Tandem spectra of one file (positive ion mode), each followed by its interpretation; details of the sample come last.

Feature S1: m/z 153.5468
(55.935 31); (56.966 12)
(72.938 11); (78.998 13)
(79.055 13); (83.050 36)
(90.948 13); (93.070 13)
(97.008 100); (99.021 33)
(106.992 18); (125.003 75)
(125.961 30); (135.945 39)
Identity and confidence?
Unassigned. Observed at 2.6 min.

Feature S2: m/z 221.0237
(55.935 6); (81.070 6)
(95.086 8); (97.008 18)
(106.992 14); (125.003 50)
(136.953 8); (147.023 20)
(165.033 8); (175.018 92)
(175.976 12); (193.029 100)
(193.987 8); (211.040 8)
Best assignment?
Mass differences fit CO to 193.029, CH2O2 to 175.018, C2H2O3 to 147.023. Observed at 2.6 min.

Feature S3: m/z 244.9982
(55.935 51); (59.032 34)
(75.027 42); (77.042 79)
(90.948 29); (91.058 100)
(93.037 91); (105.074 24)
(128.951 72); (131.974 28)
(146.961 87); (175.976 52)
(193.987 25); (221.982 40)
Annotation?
Likely inorganic or metal-containing ion. Observed at 2.6 min.

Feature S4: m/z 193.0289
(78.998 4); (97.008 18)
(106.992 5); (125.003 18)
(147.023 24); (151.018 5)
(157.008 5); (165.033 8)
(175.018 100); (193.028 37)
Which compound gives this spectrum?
Mass differences fit H2O to 175.018, CH2O2 to 147.023. Observed at 2.7 min.

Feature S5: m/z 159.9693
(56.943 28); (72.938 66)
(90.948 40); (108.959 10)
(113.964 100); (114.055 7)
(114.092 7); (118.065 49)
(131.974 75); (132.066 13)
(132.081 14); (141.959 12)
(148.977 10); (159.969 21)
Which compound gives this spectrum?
Likely inorganic or metal-containing ion. Observed at 2.7 min.

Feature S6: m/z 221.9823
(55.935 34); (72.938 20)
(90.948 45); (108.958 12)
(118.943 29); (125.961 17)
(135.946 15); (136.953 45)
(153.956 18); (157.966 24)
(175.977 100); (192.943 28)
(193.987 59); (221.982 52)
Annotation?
Likely inorganic or metal-containing ion. Observed at 2.7 min.

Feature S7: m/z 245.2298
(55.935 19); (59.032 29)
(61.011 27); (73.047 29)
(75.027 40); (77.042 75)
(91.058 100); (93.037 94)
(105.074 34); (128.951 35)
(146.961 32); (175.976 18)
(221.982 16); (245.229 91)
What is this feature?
Unassigned. Observed at 2.7 min.

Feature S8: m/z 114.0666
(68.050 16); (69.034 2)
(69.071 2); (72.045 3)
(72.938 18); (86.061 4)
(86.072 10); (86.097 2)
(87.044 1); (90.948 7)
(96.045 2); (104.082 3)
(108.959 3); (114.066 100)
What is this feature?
Best ion formula, uncertain: C4H8N3O+. Observed at 2.7 min.

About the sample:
Organism: Homo sapiens
Study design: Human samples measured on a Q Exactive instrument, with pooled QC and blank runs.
Sample metadata: method: Q Exactive
Study: data grenoble-08-06-2020-blabla
